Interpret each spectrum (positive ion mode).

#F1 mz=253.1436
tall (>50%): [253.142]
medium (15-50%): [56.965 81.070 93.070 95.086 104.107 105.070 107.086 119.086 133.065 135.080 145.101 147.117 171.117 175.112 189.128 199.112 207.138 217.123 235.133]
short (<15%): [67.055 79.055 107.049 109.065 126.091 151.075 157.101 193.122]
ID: Ion C14H21O4+, likely [M+H]+ of C14H20O4; structure open. Elutes at 161 s.
Fragment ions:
- m/z 67.055 C5H7+
- m/z 79.055 C6H7+
- m/z 81.070 C6H9+
- m/z 93.070 C7H9+
- m/z 95.086 C7H11+
- m/z 105.070 C8H9+
- m/z 107.049 C7H7O+
- m/z 107.086 C8H11+
- m/z 109.065 C7H9O+
- m/z 119.086 C9H11+
- m/z 133.065 C9H9O+
- m/z 135.080 C9H11O+
- m/z 145.101 C11H13+
- m/z 147.117 C11H15+
- m/z 151.075 C9H11O2+
- m/z 157.101 C12H13+
- m/z 171.117 C13H15+
- m/z 175.112 C12H15O+
- m/z 189.128 C13H17O+
- m/z 193.122 C12H17O2+
- m/z 199.112 C14H15O+
- m/z 207.138 C13H19O2+
- m/z 217.123 C14H17O2+
- m/z 235.133 C14H19O3+
- m/z 253.142 C14H21O4+ (precursor)

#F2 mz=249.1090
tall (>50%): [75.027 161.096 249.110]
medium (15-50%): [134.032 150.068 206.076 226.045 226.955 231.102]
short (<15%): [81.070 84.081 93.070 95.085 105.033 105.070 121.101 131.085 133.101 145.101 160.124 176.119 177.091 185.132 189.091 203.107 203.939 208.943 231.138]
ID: Composition C12H18NaO4+; not identified further. Another ion of the same compound would help confirm this. Elutes at 161 s.

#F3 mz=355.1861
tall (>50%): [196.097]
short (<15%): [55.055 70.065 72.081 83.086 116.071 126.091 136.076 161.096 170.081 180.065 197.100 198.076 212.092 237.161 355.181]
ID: Best ion formula, uncertain: C20H28NaO4+. Another ion of the same compound would help confirm this. Some main peaks are unassigned, so the spectrum may be mixed. Elutes at 161 s.

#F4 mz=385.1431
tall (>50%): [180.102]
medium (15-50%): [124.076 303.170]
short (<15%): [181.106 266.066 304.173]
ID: Formula candidates: C17H25N2O6S+ (score 0.29, explains 92%). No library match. Elutes at 162 s.

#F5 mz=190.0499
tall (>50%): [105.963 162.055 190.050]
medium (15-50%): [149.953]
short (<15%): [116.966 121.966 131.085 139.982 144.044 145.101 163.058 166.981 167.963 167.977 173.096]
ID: Likely Kynurenic acid, O=C(O)c1cc(=O)c2ccccc2[nH]1 or a close isomer (C10H7NO3, [M+H]+). Elutes at 162 s.

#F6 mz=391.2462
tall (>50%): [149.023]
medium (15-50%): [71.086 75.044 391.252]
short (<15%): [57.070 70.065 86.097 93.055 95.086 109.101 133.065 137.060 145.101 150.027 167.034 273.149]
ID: Best ion formula, uncertain: C23H35O5+. A better scan would help confirm this. Elutes at 162 s.
Fragment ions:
- m/z 57.070 C4H9+
- m/z 71.086 C5H11+
- m/z 75.044 C3H7O2+
- m/z 93.055 C3H9O3+
- m/z 133.065 C9H9O+
- m/z 137.060 C8H9O2+
- m/z 149.023 C8H5O3+
- m/z 167.034 C8H7O4+
- m/z 273.149 C17H21O3+
- m/z 391.252 C23H35O5+ (precursor)

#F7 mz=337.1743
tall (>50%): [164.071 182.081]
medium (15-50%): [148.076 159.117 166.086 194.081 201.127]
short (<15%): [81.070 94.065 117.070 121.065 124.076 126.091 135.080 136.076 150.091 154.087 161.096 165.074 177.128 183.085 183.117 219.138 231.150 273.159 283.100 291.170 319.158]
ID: Formula candidates: C17H25N2O5+ (score 0.61, explains 89%). The first would be C17H24N2O5 as [M+H]+. If C17H25N2O5+: main product ions: 291.170 C16H23N2O3+, 273.159 C16H21N2O2+, 231.150 C14H19N2O+, 219.138 C14H19O2+, 201.127 C14H17O+, 194.081 C10H12NO3+, 183.117 C14H15+, 182.081 C9H12NO3+, 177.128 C12H17O+, 166.086 C9H12NO2+, 164.071 C9H10NO2+, 161.096 C11H13O+, 159.117 C12H15+, 154.087 C8H12NO2+, 150.091 C9H12NO+, 148.076 C9H10NO+, 136.076 C8H10NO+, 135.080 C9H11O+, 126.091 C7H12NO+, 124.076 C7H10NO+, 121.065 C8H9O+, 117.070 C9H9+, 94.065 C6H8N+, 81.070 C6H9+. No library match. Elutes at 163 s.

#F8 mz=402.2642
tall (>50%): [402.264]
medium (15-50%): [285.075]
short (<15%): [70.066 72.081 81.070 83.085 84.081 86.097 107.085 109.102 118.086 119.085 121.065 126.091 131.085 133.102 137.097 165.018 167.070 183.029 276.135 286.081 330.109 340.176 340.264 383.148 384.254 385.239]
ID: Best ion formula, uncertain: C24H36NO4+. A better scan would help confirm this. Elutes at 163 s.
Fragment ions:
- m/z 70.066 C4H8N+
- m/z 72.081 C4H10N+
- m/z 81.070 C6H9+
- m/z 83.085 C6H11+
- m/z 84.081 C5H10N+
- m/z 86.097 C5H12N+
- m/z 107.085 C8H11+
- m/z 109.102 C8H13+
- m/z 118.086 C5H12NO2+
- m/z 119.085 C9H11+
- m/z 121.065 C8H9O+
- m/z 126.091 C7H12NO+
- m/z 131.085 C10H11+
- m/z 133.102 C10H13+
- m/z 137.097 C9H13O+
- m/z 165.018 C8H5O4+
- m/z 167.070 C9H11O3+
- m/z 340.264 C23H34NO+
- m/z 384.254 C24H34NO3+
- m/z 385.239 C24H33O4+
- m/z 402.264 C24H36NO4+ (precursor)
Ranked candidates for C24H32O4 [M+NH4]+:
- 19% Resibufogenin, CC12CCC(O)CC1CCC1C2CCC2(C)C(c3ccc(=O)oc3)CC3OC312
- 81% other

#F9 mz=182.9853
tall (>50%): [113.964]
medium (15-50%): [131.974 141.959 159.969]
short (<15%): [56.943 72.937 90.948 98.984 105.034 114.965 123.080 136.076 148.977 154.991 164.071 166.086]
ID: Likely inorganic or metal-containing ion. Elutes at 163 s.

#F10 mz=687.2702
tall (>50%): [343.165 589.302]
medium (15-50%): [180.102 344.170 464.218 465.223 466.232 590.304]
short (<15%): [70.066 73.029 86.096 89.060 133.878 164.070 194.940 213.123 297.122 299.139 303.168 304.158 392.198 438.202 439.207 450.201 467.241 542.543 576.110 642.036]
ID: Small ions: 89.060 C4H9O2+, 70.066 C4H8N+. No formula scored well. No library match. Elutes at 164 s.

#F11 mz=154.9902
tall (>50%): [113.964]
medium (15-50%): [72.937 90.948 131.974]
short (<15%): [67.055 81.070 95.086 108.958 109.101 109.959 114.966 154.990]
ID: Likely inorganic or metal-containing ion. Elutes at 164 s.

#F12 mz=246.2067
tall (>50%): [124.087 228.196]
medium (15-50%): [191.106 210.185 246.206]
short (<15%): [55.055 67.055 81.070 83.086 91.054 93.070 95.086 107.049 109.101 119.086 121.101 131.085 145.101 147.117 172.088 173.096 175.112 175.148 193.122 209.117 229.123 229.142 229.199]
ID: Ion C13H28NO3+, likely [M+H]+ of C13H27NO3; structure open. Elutes at 164 s.

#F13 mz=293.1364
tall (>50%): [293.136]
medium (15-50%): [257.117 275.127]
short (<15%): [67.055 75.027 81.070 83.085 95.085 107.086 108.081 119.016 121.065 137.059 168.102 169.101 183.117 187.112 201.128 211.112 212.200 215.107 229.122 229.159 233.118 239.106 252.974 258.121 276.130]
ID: Mass differences fit H2O to 275.127, 2 H2O to 257.117, 3 H2O to 239.106. Formula candidates: C16H21O5+ (score 0.65, explains 73%). The first would be C16H20O5 as [M+H]+. If C16H21O5+: fragments: 275.127 C16H19O4+, 257.117 C16H17O3+, 239.106 C16H15O2+, 233.118 C14H17O3+, 229.122 C15H17O2+, 215.107 C14H15O2+, 211.112 C15H15O+, 201.128 C14H17O+, 187.112 C13H15O+, 183.117 C14H15+, 169.101 C13H13+, 137.059 C8H9O2+, 121.065 C8H9O+, 107.086 C8H11+, 95.085 C7H11+, 83.085 C6H11+, 81.070 C6H9+, 67.055 C5H7+. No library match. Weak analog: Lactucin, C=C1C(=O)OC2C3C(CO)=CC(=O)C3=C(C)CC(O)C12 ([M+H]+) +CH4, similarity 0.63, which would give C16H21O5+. Elutes at 164 s.

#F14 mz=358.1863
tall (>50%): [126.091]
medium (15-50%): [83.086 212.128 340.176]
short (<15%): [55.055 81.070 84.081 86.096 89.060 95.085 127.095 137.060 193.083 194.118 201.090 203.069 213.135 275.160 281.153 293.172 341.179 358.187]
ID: Mass differences fit H2O to 340.176, C6H10O4 to 212.128. Small ions: 86.096 C5H12N+, 83.086 C6H11+, 55.055 C4H7+. No formula scored well. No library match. Elutes at 165 s.

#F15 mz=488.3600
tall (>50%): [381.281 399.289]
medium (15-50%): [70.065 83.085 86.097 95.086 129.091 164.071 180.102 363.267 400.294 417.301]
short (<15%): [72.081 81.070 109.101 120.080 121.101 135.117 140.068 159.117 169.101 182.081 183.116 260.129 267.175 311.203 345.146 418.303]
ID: Best ion formula, uncertain: C26H50NO7+. Elutes at 165 s.
Fragment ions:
- m/z 81.070 C6H9+
- m/z 83.085 C6H11+
- m/z 95.086 C7H11+
- m/z 109.101 C8H13+
- m/z 121.101 C9H13+
- m/z 129.091 C7H13O2+
- m/z 135.117 C10H15+
- m/z 159.117 C12H15+
- m/z 164.071 C9H10NO2+
- m/z 169.101 C13H13+
- m/z 180.102 C10H14NO2+
- m/z 182.081 C9H12NO3+
- m/z 183.116 C14H15+
- m/z 260.129 C15H18NO3+
- m/z 267.175 C19H23O+
- m/z 399.289 C26H39O3+
- m/z 417.301 C26H41O4+

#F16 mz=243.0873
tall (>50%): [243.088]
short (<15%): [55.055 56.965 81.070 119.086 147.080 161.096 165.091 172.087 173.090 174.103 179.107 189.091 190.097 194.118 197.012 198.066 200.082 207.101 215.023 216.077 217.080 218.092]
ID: [M+H]+ of C12H10N4O2, probably lumichrome, Cc1cc2nc3[nH]c(=O)[nH]c(=O)c3nc2cc1C. Elutes at 165 s.
Fragment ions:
- m/z 55.055 C4H7+
- m/z 119.086 C9H11+
- m/z 147.080 C10H11O+
- m/z 172.087 C10H10N3+
- m/z 189.091 C10H11N3O+•
- m/z 198.066 C11H8N3O+
- m/z 200.082 C11H10N3O+
- m/z 216.077 C11H10N3O2+
- m/z 243.088 C12H11N4O2+ (precursor)
Ranked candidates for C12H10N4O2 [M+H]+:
- 77% lumichrome, Cc1cc2nc3[nH]c(=O)[nH]c(=O)c3nc2cc1C
- 5% 8,9-dimethyl-1H-pyrimido[5,4-c]cinnoline-2,4-dione, Cc1cc2nnc3c(=O)[nH]c(=O)[nH]c3c2cc1C
- 18% other

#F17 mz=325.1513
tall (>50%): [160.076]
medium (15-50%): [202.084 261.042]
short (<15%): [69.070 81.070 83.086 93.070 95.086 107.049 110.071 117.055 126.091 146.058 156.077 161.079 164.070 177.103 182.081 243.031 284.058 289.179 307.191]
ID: Formula candidates: C14H21N4O5+ (score 0.19, explains 77%). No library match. Elutes at 166 s.

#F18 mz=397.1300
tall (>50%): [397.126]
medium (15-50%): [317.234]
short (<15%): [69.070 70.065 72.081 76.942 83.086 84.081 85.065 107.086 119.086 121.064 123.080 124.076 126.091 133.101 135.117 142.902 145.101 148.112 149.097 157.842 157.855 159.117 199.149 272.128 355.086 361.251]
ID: Small ions: 159.117 C12H15+, 149.097 C10H13O+, 148.112 C10H14N+, 145.101 C11H13+, 135.117 C10H15+, 133.101 C10H13+, 119.086 C9H11+, 107.086 C8H11+, 84.081 C5H10N+, 83.086 C6H11+, 72.081 C4H10N+, 70.065 C4H8N+, 69.070 C5H9+. No formula scored well. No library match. Elutes at 166 s.

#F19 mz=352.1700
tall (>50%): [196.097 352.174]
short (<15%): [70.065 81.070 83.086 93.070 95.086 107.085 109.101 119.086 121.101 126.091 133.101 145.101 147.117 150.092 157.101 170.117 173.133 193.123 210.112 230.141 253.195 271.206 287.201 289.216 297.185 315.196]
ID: Best ion formula, uncertain: C16H27NNaO6+. Another ion of the same compound would help confirm this. Elutes at 167 s.
Fragment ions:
- m/z 70.065 C4H8N+
- m/z 81.070 C6H9+
- m/z 83.086 C6H11+
- m/z 93.070 C7H9+
- m/z 95.086 C7H11+
- m/z 107.085 C8H11+
- m/z 109.101 C8H13+
- m/z 119.086 C9H11+
- m/z 121.101 C9H13+
- m/z 126.091 C7H12NO+
- m/z 133.101 C10H13+
- m/z 145.101 C11H13+
- m/z 147.117 C11H15+
- m/z 150.092 C9H12NO+
- m/z 157.101 C12H13+
- m/z 170.117 C9H16NO2+
- m/z 173.133 C13H17+
- m/z 193.123 C12H17O2+
- m/z 196.097 C10H14NO3+
- m/z 210.112 C11H16NO3+
- m/z 352.174 C16H27NNaO6+ (precursor)

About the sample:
Organism or sample type: Rattus norvegicus
Acquired on: Q Exactive
Material: feces
Title: ONR RatStudy
